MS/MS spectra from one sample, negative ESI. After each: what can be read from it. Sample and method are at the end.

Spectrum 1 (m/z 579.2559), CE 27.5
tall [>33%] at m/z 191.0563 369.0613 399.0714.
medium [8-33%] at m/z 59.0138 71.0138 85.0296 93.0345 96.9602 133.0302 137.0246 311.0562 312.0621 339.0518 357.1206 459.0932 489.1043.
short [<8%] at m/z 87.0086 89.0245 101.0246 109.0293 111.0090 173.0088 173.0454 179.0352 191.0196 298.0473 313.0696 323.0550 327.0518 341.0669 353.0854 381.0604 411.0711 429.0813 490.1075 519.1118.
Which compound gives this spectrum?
By mass alone: 109.0293 C6H5O2-, 101.0246 C4H5O3-, 93.0345 C6H5O-, 87.0086 C3H3O3-, 85.0296 C4H5O2-, 71.0138 C3H3O2-, 59.0138 C2H3O2-.

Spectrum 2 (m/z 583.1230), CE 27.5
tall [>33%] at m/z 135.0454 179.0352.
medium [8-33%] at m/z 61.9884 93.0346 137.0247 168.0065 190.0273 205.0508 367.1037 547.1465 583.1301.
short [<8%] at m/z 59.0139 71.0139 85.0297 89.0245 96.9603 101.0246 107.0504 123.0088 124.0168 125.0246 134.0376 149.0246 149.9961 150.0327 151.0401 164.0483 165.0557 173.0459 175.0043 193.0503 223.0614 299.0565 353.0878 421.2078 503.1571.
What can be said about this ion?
Tentative composition C26H28ClO13-.
Annotated peaks: 59.0139 C2H3O2- | 71.0139 C3H3O2- | 93.0346 C6H5O- | 101.0246 C4H5O3- | 135.0454 C8H7O2- | 137.0247 C7H5O3- | 149.0246 C8H5O3- | 151.0401 C8H7O3- | 168.0065 C7H4O5-• | 179.0352 C9H7O4- | 190.0273 C10H6O4-• | 205.0508 C11H9O4- | 223.0614 C11H11O5- | 367.1037 C17H19O9- | 547.1465 C26H27O13- loss of HCl | 583.1301 C26H28ClO13- precursor

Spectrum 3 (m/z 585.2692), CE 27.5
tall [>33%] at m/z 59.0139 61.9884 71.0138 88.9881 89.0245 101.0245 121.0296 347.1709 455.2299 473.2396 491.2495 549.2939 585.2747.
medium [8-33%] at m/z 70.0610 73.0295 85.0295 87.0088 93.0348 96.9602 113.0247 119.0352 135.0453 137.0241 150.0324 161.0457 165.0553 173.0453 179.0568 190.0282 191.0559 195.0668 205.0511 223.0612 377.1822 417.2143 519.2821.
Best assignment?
Neutral losses: HCl to 549.2939. By mass alone: 161.0457 C6H9O5-, 119.0352 C4H7O4-, 113.0247 C5H5O3-, 101.0245 C4H5O3-, 93.0348 C6H5O-, 89.0245 C3H5O3-, 87.0088 C3H3O3-, 85.0295 C4H5O2-, 73.0295 C3H5O2-, 71.0138 C3H3O2-, 59.0139 C2H3O2-. Commonly read as 113.0247 (hexuronic acid or hexose fragment), 89.0245 (lactate), though other structures fit.

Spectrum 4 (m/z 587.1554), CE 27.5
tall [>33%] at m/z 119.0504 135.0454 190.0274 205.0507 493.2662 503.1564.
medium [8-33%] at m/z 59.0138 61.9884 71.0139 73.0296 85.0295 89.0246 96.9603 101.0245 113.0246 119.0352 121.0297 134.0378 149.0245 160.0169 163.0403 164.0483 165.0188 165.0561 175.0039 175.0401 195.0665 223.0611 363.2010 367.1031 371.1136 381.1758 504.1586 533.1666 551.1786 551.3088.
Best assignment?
Neutral losses: HCl to 551.1786. By mass alone: 119.0352 C4H7O4-, 113.0246 C5H5O3-, 101.0245 C4H5O3-, 89.0246 C3H5O3-, 85.0295 C4H5O2-, 73.0296 C3H5O2-, 71.0139 C3H3O2-, 59.0138 C2H3O2-. Commonly read as 89.0246 (lactate), though other structures fit.

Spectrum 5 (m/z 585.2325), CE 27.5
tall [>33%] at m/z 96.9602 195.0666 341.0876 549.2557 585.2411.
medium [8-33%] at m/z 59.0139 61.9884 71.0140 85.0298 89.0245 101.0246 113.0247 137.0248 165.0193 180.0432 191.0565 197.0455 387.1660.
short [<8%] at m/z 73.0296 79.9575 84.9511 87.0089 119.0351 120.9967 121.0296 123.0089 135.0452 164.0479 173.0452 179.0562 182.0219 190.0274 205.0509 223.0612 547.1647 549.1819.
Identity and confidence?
Neutral losses: HCl to 549.2557. By mass alone: 165.0193 C8H5O4-, 113.0247 C5H5O3-, 101.0246 C4H5O3-, 89.0245 C3H5O3-, 85.0298 C4H5O2-, 71.0140 C3H3O2-, 59.0139 C2H3O2-.

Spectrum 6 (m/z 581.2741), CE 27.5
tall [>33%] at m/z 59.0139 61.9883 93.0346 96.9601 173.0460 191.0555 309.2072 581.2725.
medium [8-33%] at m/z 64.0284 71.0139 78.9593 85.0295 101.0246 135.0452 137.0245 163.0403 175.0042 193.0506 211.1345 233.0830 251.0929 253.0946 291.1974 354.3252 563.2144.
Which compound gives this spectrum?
By mass alone: 173.0460 C7H9O5-, 101.0246 C4H5O3-, 93.0346 C6H5O-, 85.0295 C4H5O2-, 71.0139 C3H3O2-, 59.0139 C2H3O2-. Commonly read as 93.0346 (phenolate), though other structures fit.

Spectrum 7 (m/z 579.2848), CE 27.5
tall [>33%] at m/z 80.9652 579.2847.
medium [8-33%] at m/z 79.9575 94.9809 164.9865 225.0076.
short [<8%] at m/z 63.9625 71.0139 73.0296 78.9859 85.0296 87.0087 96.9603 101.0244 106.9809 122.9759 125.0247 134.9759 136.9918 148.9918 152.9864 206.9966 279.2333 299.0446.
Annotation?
Probably SQMG 18:2, C27H48O11S, as [M-H]-.
Annotated peaks: 71.0139 C3H3O2- | 78.9859 CH3O2S- | 80.9652 HO3S- | 85.0296 C4H5O2- | 87.0087 C3H3O3- | 94.9809 CH3O3S- | 106.9809 C2H3O3S- | 122.9759 C2H3O4S- | 134.9759 C3H3O4S- | 148.9918 C4H5O4S- | 152.9864 C3H5O5S- | 164.9865 C4H5O5S- | 225.0076 C6H9O7S- | 299.0446 C9H15O9S- | 579.2847 C27H47O11S- precursor

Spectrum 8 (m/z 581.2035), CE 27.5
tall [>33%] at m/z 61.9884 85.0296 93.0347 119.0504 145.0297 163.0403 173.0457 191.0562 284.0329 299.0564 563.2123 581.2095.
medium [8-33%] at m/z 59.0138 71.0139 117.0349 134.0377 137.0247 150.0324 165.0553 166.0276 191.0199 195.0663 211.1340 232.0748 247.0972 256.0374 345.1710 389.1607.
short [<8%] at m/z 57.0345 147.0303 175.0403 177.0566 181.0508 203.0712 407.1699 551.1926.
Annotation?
Candidate ion formulas, none certain: C31H33O11-, score 0.88. Under C31H33O11-: peaks explained: 551.1926 C30H31O10-, 389.1607 C21H25O7-, 345.1710 C20H25O5-, 299.0564 C16H11O6-, 247.0972 C14H15O4-, 211.1340 C12H19O3-, 203.0712 C12H11O3-, 195.0663 C10H11O4-, 191.0562 C7H11O6-, 191.0199 C6H7O7-, 181.0508 C9H9O4-, 177.0566 C10H9O3-, 175.0403 C10H7O3-, 173.0457 C7H9O5-, 165.0553 C9H9O3-, 163.0403 C9H7O3-, 147.0303 C5H7O5-, 145.0297 C9H5O2-, 137.0247 C7H5O3-, 119.0504 C8H7O-, 117.0349 C8H5O-, 93.0347 C6H5O-, 85.0296 C4H5O2-, 71.0139 C3H3O2-, 59.0138 C2H3O2-, 57.0345 C3H5O-.

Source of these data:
Species named by the depositors: Phyllostachys edulis
MS platform: Q Exactive
Data set: Reference metabolome of Phyllostachys edulis, several tissues, redundant spectra removed
